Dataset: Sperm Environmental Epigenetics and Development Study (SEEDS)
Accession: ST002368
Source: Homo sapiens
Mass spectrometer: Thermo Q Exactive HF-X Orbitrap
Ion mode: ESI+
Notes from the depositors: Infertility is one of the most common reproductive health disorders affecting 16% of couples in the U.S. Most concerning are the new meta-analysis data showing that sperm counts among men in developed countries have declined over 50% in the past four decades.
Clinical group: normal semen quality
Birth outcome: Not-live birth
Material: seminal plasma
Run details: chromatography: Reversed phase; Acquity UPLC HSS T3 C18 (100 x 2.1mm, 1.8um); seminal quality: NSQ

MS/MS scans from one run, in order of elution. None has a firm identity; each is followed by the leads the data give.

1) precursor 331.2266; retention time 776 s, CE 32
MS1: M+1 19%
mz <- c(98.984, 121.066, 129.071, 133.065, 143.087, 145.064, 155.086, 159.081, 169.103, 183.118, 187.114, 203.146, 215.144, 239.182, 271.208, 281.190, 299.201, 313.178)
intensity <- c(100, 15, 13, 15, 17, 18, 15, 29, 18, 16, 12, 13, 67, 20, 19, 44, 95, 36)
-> Losses from the precursor: CH4O to 299.201. Small ions: 155.086 C12H11+. Formula: undetermined. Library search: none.

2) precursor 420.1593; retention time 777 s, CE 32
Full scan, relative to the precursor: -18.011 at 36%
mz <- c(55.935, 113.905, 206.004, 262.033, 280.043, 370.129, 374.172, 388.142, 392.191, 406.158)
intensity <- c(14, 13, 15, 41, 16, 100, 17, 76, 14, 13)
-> Likely iron adduct ion: FeC18H35NO4Cl+. Estimated probability 0.61.

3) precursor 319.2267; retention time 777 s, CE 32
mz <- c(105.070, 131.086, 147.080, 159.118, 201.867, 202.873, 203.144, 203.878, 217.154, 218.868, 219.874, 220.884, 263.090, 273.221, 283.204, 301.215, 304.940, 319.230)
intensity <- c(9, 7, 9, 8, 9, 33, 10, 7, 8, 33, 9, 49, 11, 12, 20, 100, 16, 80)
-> Small ions: 131.086 C10H11+, 105.070 C8H9+. Formula: undetermined. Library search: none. The spectrum may be mixed.

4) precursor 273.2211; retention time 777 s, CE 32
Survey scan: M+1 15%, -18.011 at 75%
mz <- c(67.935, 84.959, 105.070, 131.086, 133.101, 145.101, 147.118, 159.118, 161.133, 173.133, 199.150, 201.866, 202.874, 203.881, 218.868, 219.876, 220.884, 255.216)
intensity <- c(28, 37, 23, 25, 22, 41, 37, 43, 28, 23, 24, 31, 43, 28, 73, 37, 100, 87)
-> Ion formula C19H29O+; adduct and structure open.

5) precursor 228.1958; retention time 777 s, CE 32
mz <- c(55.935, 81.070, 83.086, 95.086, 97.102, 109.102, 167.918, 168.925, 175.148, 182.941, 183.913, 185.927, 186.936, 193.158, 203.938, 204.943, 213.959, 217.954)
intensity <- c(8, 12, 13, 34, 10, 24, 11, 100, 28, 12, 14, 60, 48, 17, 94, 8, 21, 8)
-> Ion formula C13H26NO2+; adduct and structure open. This ion alone may not settle the call. Much of the strong signal is not assigned to this ion. The spectrum may be mixed.

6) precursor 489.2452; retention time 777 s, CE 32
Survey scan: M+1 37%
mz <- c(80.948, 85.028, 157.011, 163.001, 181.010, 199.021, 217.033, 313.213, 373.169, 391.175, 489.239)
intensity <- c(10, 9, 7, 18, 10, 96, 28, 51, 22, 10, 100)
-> Losses from the precursor: C6H8O6 to 313.213. Small ions: 85.028 C4H5O2+. Formula: undetermined. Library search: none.

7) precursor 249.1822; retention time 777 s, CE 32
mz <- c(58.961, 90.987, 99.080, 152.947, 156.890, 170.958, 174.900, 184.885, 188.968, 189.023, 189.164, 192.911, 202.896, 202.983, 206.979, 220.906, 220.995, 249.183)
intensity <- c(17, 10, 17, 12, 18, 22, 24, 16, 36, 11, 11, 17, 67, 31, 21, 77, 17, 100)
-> Reads as inorganic or metal-containing ion. Estimated probability 0.80. The spectrum may be mixed.

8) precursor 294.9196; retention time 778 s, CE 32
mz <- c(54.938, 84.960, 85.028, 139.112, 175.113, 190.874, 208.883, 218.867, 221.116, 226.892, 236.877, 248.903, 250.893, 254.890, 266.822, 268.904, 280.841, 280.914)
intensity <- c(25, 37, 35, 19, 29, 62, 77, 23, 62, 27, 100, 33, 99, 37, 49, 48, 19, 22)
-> Reads as inorganic or metal-containing ion. Estimated probability 0.80. The spectrum may be mixed.

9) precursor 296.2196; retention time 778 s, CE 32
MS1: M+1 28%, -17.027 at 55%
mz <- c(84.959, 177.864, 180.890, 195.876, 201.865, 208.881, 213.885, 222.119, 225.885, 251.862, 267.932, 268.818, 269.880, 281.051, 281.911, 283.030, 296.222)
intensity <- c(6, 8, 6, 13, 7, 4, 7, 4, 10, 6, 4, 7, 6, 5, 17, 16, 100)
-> Reads as inorganic or metal-containing ion. Estimated probability 0.80.

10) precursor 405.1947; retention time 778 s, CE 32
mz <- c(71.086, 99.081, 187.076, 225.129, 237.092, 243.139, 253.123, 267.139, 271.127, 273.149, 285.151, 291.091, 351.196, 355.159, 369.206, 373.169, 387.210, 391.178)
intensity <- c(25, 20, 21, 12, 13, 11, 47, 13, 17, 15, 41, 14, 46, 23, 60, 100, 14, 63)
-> Likely calcium adduct ion: CaC18H36NO4Cl+. Estimated probability 0.57. The spectrum may be mixed.

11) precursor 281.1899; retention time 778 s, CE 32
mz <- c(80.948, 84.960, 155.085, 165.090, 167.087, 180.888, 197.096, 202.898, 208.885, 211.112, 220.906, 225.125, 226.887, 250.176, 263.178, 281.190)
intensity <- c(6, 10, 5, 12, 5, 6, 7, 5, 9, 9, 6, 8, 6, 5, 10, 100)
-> Ion formula C20H25O+; adduct and structure open. A better scan would help confirm this. The spectrum may be mixed.

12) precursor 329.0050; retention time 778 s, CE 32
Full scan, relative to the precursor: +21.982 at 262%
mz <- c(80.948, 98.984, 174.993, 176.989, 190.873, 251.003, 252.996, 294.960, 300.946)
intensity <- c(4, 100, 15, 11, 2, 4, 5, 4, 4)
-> Best ion formula, uncertain: C9H19Cl3O4P+. What was isolated is the M+2 isotope of that ion. Estimated probability 0.78.

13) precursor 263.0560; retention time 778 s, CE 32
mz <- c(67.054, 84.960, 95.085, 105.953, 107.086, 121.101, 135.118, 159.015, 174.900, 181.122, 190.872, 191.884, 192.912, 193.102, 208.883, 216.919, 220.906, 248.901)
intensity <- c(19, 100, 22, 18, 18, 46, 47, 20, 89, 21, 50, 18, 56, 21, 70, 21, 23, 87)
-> Reads as inorganic or metal-containing ion. Estimated probability 0.80. The spectrum may be mixed.

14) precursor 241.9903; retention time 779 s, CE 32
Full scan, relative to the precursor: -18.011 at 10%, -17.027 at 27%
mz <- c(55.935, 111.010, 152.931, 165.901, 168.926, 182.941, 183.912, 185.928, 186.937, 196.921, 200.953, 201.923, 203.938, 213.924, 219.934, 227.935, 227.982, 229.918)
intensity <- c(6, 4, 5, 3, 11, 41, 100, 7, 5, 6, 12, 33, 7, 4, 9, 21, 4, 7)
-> Reads as inorganic or metal-containing ion. Estimated probability 0.80.

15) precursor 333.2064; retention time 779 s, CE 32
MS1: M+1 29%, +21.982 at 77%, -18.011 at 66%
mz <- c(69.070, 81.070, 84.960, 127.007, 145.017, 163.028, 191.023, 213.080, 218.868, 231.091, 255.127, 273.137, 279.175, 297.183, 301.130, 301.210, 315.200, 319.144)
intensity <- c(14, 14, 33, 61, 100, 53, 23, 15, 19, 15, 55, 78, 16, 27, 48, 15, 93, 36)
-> Losses from the precursor: 3 H2O to 279.175. Small ions: 81.070 C6H9+, 69.070 C5H9+. Formula: undetermined. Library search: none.

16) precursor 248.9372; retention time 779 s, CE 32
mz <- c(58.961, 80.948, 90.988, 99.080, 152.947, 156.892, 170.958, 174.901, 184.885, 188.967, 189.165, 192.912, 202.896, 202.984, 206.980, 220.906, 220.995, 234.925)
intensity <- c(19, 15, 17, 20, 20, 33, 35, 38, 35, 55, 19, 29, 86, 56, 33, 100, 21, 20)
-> Reads as inorganic or metal-containing ion. Estimated probability 0.80. The spectrum may be mixed.

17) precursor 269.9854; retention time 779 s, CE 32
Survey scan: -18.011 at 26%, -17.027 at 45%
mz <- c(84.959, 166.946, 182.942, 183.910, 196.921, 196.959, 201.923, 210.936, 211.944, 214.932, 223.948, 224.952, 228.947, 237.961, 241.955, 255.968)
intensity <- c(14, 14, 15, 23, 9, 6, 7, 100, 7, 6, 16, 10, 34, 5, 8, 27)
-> Reads as inorganic or metal-containing ion. Estimated probability 0.80.

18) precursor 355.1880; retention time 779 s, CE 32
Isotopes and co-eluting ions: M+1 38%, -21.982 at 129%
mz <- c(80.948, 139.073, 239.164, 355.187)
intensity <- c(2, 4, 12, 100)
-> Best ion formula, uncertain: C20H28NaO4+. Estimated probability 0.53.

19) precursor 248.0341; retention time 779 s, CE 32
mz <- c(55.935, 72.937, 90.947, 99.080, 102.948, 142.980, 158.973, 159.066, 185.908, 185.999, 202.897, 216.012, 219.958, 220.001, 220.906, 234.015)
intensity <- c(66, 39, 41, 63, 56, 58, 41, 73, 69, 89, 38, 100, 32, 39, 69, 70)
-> Reads as inorganic or metal-containing ion. Estimated probability 0.80.

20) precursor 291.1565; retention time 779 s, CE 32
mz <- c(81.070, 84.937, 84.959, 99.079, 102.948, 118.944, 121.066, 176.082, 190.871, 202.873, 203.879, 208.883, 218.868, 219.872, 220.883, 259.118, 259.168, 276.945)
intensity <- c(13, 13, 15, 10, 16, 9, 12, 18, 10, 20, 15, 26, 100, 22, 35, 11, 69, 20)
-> Reads as inorganic or metal-containing ion. Estimated probability 0.80. The spectrum may be mixed.

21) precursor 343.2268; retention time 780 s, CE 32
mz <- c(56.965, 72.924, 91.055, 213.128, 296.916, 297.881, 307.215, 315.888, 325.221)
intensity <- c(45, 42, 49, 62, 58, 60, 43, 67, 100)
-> Ion C22H31O3+, likely [M+H]+ of C22H30O3; structure open. The spectrum may be mixed.

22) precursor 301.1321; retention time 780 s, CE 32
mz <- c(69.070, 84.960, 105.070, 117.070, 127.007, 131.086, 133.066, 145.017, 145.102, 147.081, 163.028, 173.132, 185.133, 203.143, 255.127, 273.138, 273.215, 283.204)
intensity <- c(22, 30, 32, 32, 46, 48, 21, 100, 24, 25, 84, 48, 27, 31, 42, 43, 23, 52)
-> Losses from the precursor: CO to 273.138, CH2O2 to 255.127. Small ions: 131.086 C10H11+, 117.070 C9H9+, 105.070 C8H9+, 69.070 C5H9+. Formula: undetermined. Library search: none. The spectrum may be mixed.

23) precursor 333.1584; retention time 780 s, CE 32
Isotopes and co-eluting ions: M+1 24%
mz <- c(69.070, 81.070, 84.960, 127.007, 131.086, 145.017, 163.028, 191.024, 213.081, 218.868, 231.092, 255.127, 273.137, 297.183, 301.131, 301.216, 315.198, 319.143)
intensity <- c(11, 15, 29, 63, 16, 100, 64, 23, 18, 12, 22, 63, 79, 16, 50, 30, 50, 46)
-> Reads as metal adduct ion. Estimated probability 0.63.

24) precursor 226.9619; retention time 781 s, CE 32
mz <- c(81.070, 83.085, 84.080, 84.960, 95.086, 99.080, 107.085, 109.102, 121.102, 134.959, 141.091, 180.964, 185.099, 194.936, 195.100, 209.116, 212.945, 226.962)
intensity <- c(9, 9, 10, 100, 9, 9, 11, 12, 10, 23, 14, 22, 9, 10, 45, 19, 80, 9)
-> Formula: undetermined. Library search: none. The spectrum may be mixed.

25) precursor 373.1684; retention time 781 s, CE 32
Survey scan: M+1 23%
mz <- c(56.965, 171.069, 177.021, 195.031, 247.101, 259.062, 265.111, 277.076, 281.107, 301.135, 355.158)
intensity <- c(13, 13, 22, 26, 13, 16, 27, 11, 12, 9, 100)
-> Likely calcium adduct ion: CaC17H32NO3Cl+. Estimated probability 0.55.
